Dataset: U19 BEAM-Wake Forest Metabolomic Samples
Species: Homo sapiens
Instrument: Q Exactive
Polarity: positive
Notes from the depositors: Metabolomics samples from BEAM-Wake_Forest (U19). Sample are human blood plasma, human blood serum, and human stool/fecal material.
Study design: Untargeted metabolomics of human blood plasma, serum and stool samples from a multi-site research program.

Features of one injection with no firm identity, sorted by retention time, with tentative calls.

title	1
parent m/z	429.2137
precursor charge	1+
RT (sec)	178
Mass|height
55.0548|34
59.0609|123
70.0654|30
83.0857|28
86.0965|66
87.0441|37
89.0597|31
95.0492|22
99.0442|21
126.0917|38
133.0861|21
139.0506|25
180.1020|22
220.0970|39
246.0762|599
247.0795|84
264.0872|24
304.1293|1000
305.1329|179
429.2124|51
Fragments with one fitting formula: 86.0965 C5H12N+, 59.0609 C2H7N2+. Tentative formulas, best first: C22H29N4O5+ (87% of fragment height). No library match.

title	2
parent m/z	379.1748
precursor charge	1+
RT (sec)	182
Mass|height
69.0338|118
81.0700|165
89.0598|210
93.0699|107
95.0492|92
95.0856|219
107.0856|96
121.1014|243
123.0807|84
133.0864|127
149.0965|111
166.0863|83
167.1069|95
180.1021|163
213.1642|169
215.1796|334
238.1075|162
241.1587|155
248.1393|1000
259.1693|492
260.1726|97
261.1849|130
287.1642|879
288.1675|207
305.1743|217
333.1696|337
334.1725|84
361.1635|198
Likely formula C20H26O7 ([M+H]+, ion C20H27O7+).
Peak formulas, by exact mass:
  69.0338 C4H5O+
  81.0700 C6H9+
  89.0598 C4H9O2+
  93.0699 C7H9+
  95.0492 C6H7O+
  95.0856 C7H11+
  107.0856 C8H11+
  121.1014 C9H13+
  123.0807 C8H11O+
  133.0864 C6H13O3+
  149.0965 C10H13O+
  167.1069 C10H15O2+
  213.1642 C16H21+
  215.1796 C16H23+
  241.1587 C17H21O+
  259.1693 C17H23O2+
  261.1849 C17H25O2+
  287.1642 C18H23O3+
  305.1743 C18H25O4+
  333.1696 C19H25O5+

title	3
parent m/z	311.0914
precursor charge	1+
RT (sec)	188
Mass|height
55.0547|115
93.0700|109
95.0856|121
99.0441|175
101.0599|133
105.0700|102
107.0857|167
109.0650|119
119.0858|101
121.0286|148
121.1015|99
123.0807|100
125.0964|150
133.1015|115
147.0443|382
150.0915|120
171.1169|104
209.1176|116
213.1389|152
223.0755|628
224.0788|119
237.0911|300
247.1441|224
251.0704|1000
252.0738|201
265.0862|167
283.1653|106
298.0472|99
Likely formula C18H14O5 ([M+H]+, ion C18H15O5+).
Peak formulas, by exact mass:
  55.0547 C4H7+
  93.0700 C7H9+
  99.0441 C5H7O2+
  105.0700 C8H9+
  109.0650 C7H9O+
  121.0286 C7H5O2+
  147.0443 C9H7O2+
  223.0755 C15H11O2+
  237.0911 C16H13O2+
  251.0704 C16H11O3+
  265.0862 C17H13O3+

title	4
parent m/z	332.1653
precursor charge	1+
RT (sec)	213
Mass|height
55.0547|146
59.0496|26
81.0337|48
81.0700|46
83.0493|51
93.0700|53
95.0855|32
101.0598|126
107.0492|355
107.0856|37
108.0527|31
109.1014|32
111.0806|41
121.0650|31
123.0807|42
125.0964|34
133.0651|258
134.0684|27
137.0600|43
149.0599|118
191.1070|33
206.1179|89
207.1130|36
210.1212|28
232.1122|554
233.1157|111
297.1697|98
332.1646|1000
Fragments with one fitting formula: 137.0600 C8H9O2+, 125.0964 C8H13O+, 123.0807 C8H11O+, 121.0650 C8H9O+, 111.0806 C7H11O+, 109.1014 C8H13+, 107.0856 C8H11+, 107.0492 C7H7O+, 101.0598 C5H9O2+, 95.0855 C7H11+, 93.0700 C7H9+, 83.0493 C5H7O+, 81.0700 C6H9+, 81.0337 C5H5O+, 55.0547 C4H7+. Tentative formulas, best first: C22H22NO2+ (86% of fragment height). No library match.

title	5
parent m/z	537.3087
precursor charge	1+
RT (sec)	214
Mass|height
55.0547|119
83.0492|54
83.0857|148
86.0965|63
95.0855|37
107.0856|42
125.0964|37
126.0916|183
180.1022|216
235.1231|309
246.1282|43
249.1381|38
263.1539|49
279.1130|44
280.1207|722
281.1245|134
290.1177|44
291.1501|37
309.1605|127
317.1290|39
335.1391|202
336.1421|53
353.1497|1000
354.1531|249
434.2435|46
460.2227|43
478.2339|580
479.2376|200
Fragments with one fitting formula: 126.0916 C7H12NO+, 86.0965 C5H12N+, 83.0857 C6H11+, 83.0492 C5H7O+, 55.0547 C4H7+. No confident formula. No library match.

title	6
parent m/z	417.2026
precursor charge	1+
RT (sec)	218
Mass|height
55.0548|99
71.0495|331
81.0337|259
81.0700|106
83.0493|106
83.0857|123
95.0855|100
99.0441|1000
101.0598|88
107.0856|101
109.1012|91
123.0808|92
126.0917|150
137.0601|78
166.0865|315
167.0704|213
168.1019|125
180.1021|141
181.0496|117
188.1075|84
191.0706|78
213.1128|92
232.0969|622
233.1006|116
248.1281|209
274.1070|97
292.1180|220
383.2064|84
Fragments with one fitting formula: 166.0865 C9H12NO2+, 137.0601 C8H9O2+, 126.0917 C7H12NO+, 123.0808 C8H11O+, 109.1012 C8H13+, 107.0856 C8H11+, 101.0598 C5H9O2+, 99.0441 C5H7O2+, 95.0855 C7H11+, 83.0857 C6H11+, 83.0493 C5H7O+, 81.0700 C6H9+, 81.0337 C5H5O+, 71.0495 C4H7O+, 55.0548 C4H7+. Tentative formulas, best first: C22H29N2O6+ (96% of fragment height). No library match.

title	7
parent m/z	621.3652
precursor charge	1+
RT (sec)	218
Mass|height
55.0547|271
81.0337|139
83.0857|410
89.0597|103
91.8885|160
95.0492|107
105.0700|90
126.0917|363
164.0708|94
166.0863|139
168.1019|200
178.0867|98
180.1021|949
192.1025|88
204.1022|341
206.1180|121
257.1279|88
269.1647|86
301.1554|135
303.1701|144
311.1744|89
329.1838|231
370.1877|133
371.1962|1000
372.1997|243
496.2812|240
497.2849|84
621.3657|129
Ion formula probably C35H49N4O6+.
Peak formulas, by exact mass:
  55.0547 C4H7+
  81.0337 C5H5O+
  83.0857 C6H11+
  95.0492 C6H7O+
  105.0700 C8H9+
  126.0917 C7H12NO+
  164.0708 C9H10NO2+
  166.0863 C9H12NO2+
  168.1019 C9H14NO2+
  178.0867 C10H12NO2+
  180.1021 C10H14NO2+
  192.1025 C11H14NO2+
  204.1022 C12H14NO2+
  206.1180 C12H16NO2+
  257.1279 C15H17N2O2+
  269.1647 C17H21N2O+
  301.1554 C17H21N2O3+
  303.1701 C17H23N2O3+
  329.1838 C16H27NO6+•
  371.1962 C21H27N2O4+
  496.2812 C28H38N3O5+
  621.3657 C35H49N4O6+ precursor

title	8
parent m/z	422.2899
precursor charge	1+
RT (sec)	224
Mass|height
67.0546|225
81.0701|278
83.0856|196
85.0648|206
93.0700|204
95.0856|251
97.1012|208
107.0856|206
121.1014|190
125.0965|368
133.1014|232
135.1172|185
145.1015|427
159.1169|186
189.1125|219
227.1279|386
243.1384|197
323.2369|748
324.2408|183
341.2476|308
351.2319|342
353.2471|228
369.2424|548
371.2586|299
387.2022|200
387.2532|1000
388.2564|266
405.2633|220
[M+NH4]+ of C24H36O5; a weak lead is 3a-7,12-diketo-cholanic-acid, CC(CCC(=O)O)C1CCC2C3C(=O)CC4CC(O)CCC4(C)C3CC(=O)C12C or something close to it.
Peak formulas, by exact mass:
  67.0546 C5H7+
  81.0701 C6H9+
  83.0856 C6H11+
  85.0648 C5H9O+
  93.0700 C7H9+
  95.0856 C7H11+
  97.1012 C7H13+
  107.0856 C8H11+
  121.1014 C9H13+
  125.0965 C8H13O+
  133.1014 C10H13+
  135.1172 C10H15+
  145.1015 C11H13+
  159.1169 C12H15+
  189.1125 C9H17O4+
  227.1279 C12H19O4+
  323.2369 C23H31O+
  341.2476 C23H33O2+
  351.2319 C24H31O2+
  369.2424 C24H33O3+
  387.2532 C24H35O4+
  405.2633 C24H37O5+
Candidates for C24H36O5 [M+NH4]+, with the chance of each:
  3a-7,12-diketo-cholanic-acid, CC(CCC(=O)O)C1CCC2C3C(=O)CC4CC(O)CCC4(C)C3CC(=O)C12C: 13%
  3alpha,11-Dihydroxy-12-oxo-5beta-chol-9(11)-en-24-oic Acid, CC(CCC(=O)O)C1CCC2C3CCC4CC(O)CCC4(C)C3=C(O)C(=O)C12C: 4%
  not listed: 83%

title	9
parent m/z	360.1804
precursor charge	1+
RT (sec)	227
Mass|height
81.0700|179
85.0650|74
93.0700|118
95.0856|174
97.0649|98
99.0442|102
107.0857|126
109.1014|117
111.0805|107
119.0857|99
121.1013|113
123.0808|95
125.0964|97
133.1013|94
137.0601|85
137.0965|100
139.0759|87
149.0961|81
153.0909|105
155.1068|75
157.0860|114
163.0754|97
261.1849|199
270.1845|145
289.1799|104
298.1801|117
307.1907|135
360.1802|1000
Ion formula probably C20H26NO5+.
Peak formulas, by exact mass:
  81.0700 C6H9+
  85.0650 C5H9O+
  93.0700 C7H9+
  95.0856 C7H11+
  97.0649 C6H9O+
  99.0442 C5H7O2+
  107.0857 C8H11+
  109.1014 C8H13+
  111.0805 C7H11O+
  119.0857 C9H11+
  121.1013 C9H13+
  123.0808 C8H11O+
  125.0964 C8H13O+
  133.1013 C10H13+
  137.0601 C8H9O2+
  137.0965 C9H13O+
  139.0759 C8H11O2+
  149.0961 C10H13O+
  153.0909 C9H13O2+
  155.1068 C9H15O2+
  157.0860 C8H13O3+
  163.0754 C10H11O2+
  261.1849 C17H25O2+
  289.1799 C18H25O3+
  298.1801 C19H24NO2+
  360.1802 C20H26NO5+ precursor

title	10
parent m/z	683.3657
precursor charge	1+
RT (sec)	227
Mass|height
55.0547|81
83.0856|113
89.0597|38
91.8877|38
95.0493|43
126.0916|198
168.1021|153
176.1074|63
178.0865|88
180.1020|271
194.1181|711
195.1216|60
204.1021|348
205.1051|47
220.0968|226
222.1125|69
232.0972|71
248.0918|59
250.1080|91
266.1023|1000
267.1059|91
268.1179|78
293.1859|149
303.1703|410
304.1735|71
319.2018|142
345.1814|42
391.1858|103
Fragments with one fitting formula: 168.1021 C9H14NO2+, 126.0916 C7H12NO+, 83.0856 C6H11+, 55.0547 C4H7+. No confident formula. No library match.

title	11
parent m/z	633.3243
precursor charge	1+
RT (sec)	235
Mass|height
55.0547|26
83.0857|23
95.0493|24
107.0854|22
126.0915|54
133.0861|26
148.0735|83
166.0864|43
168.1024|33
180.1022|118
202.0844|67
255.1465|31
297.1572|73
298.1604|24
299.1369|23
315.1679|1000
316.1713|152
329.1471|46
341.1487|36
Likely formula C33H46N4O7 ([M+Na]+, ion C33H46N4NaO7+). This ion alone may not settle the call.
Peak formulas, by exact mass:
  126.0915 C7H12NO+
  148.0735 C7H11NNaO+
  166.0864 C9H12NO2+
  180.1022 C10H14NO2+
  202.0844 C10H13NNaO2+
  297.1572 C16H22N2NaO2+
  315.1679 C16H24N2NaO3+
  329.1471 C16H22N2NaO4+

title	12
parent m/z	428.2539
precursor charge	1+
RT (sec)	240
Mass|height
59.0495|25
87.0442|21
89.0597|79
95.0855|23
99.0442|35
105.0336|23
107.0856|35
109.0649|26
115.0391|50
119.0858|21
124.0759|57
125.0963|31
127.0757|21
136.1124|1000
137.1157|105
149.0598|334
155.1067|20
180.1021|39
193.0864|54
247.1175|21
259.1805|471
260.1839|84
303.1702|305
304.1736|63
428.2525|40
Tentative formulas, best first: C24H34N3O4+ (86% of fragment height). Top candidate: [M+H]+ of C24H33N3O4. If C24H34N3O4+: fragment formulas: 303.1702 C17H23N2O3+, 259.1805 C16H23N2O+, 193.0864 C11H13O3+, 149.0598 C9H9O2+, 136.1124 C9H14N+, 124.0759 C7H10NO+, 115.0391 C5H7O3+. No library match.

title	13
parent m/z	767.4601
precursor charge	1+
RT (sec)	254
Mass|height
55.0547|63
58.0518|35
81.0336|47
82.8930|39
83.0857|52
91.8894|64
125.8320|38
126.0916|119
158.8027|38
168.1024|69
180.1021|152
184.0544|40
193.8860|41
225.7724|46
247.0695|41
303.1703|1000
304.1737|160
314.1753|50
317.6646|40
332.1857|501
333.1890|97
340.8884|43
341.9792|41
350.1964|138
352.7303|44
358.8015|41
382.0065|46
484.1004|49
Fragments with one fitting formula: 168.1024 C9H14NO2+, 126.0916 C7H12NO+, 83.0857 C6H11+, 55.0547 C4H7+. No confident formula. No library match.

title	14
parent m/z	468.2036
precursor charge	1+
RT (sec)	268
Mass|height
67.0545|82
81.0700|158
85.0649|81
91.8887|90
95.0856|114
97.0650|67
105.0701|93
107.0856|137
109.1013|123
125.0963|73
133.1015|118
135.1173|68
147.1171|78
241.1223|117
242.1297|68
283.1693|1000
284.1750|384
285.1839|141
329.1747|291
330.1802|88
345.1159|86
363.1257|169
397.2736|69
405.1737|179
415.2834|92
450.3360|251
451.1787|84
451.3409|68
Fragments with one fitting formula: 147.1171 C11H15+, 135.1173 C10H15+, 133.1015 C10H13+, 125.0963 C8H13O+, 109.1013 C8H13+, 107.0856 C8H11+, 105.0701 C8H9+, 97.0650 C6H9O+, 95.0856 C7H11+, 85.0649 C5H9O+, 81.0700 C6H9+, 67.0545 C5H7+. No confident formula. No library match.

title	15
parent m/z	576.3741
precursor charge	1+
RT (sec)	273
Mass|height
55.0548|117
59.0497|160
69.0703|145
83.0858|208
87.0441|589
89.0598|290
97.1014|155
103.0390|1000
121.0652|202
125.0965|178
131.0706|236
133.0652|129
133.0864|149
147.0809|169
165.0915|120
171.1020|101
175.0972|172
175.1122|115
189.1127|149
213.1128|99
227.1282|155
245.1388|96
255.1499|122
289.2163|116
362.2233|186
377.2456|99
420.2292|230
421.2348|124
Ion formula probably C29H54NO10+.
Peak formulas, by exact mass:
  55.0548 C4H7+
  59.0497 C3H7O+
  69.0703 C5H9+
  83.0858 C6H11+
  87.0441 C4H7O2+
  89.0598 C4H9O2+
  97.1014 C7H13+
  103.0390 C4H7O3+
  121.0652 C8H9O+
  125.0965 C8H13O+
  131.0706 C6H11O3+
  133.0652 C9H9O+
  133.0864 C6H13O3+
  147.0809 C10H11O+
  165.0915 C10H13O2+
  171.1020 C9H15O3+
  175.0972 C8H15O4+
  175.1122 C12H15O+
  189.1127 C9H17O4+
  213.1128 C11H17O4+
  227.1282 C12H19O4+
  245.1388 C12H21O5+
  289.2163 C19H29O2+

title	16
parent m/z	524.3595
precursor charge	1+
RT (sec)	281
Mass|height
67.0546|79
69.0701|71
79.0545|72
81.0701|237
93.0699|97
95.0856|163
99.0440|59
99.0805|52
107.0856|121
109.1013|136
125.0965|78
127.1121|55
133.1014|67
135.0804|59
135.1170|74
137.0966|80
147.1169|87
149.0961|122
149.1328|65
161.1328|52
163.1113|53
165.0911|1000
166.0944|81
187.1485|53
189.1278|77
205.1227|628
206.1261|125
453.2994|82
Fragments with one fitting formula: 161.1328 C12H17+, 149.1328 C11H17+, 149.0961 C10H13O+, 147.1169 C11H15+, 137.0966 C9H13O+, 135.1170 C10H15+, 135.0804 C9H11O+, 133.1014 C10H13+, 127.1121 C8H15O+, 125.0965 C8H13O+, 109.1013 C8H13+, 107.0856 C8H11+, 99.0805 C6H11O+, 99.0440 C5H7O2+, 95.0856 C7H11+, 93.0699 C7H9+, 81.0701 C6H9+, 79.0545 C6H7+, 69.0701 C5H9+, 67.0546 C5H7+. Tentative formulas, best first: C29H50NO7+ (91% of fragment height). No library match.

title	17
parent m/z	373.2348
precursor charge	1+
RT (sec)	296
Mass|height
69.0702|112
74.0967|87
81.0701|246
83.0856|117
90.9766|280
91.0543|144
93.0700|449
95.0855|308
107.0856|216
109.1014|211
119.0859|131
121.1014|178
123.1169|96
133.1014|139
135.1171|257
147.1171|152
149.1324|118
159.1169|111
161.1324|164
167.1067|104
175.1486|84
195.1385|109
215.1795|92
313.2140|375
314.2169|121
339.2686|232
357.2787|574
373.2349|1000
Likely formula C21H34O4 ([M+Na]+, ion C21H34NaO4+).
Peak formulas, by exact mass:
  69.0702 C5H9+
  81.0701 C6H9+
  83.0856 C6H11+
  91.0543 C7H7+
  93.0700 C7H9+
  95.0855 C7H11+
  107.0856 C8H11+
  109.1014 C8H13+
  119.0859 C9H11+
  121.1014 C9H13+
  123.1169 C9H15+
  133.1014 C10H13+
  135.1171 C10H15+
  147.1171 C11H15+
  149.1324 C11H17+
  159.1169 C12H15+
  161.1324 C12H17+
  167.1067 C10H15O2+
  175.1486 C13H19+
  195.1385 C12H19O2+
  215.1795 C16H23+
  313.2140 C19H30NaO2+
  373.2349 C21H34NaO4+ precursor

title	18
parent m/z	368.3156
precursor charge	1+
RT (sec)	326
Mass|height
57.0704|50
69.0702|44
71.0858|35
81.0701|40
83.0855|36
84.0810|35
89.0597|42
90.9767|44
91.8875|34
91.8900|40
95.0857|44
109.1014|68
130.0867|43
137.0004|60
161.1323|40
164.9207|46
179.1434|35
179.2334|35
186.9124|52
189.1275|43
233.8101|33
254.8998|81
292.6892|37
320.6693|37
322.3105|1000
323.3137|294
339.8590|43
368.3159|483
Likely formula C22H41NO3 ([M+H]+, ion C22H42NO3+). Likely class: Carboxylic acids and derivatives.
Peak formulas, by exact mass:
  57.0704 C4H9+
  69.0702 C5H9+
  81.0701 C6H9+
  95.0857 C7H11+
  109.1014 C8H13+
  130.0867 C6H12NO2+
  189.1275 C13H17O+
  322.3105 C21H40NO+
  368.3159 C22H42NO3+ precursor

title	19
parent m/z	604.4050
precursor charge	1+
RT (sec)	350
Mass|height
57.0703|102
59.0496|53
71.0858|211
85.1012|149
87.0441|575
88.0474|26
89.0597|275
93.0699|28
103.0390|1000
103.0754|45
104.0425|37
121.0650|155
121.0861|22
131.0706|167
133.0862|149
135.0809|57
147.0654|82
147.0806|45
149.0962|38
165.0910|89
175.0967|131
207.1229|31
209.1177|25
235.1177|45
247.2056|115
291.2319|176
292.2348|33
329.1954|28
[M+NH4]+ of C31H54O10; a weak lead is CCCCCCCCCc1ccc(OCCOCCOCCOCCOCCOCCOCCOCC(=O)O)cc1 or something close to it.
Peak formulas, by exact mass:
  57.0703 C4H9+
  59.0496 C3H7O+
  71.0858 C5H11+
  85.1012 C6H13+
  87.0441 C4H7O2+
  89.0597 C4H9O2+
  103.0390 C4H7O3+
  103.0754 C5H11O2+
  121.0650 C8H9O+
  131.0706 C6H11O3+
  133.0862 C6H13O3+
  135.0809 C9H11O+
  147.0654 C6H11O4+
  147.0806 C10H11O+
  165.0910 C10H13O2+
  175.0967 C8H15O4+
  235.1177 C10H19O6+
  247.2056 C17H27O+
  291.2319 C19H31O2+
Candidates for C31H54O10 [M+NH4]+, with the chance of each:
  CCCCCCCCCc1ccc(OCCOCCOCCOCCOCCOCCOCCOCC(=O)O)cc1: 39%
  CCC(C)CCC(CC)c1ccc(OCCOCCOCCOCCOCCOCCOCCOCC(=O)O)cc1: 5%
  CCCCCCC(C)(C)c1ccc(OCCOCCOCCOCCOCCOCCOCCOCC(=O)O)cc1 (in silico): 3%
  not listed: 53%
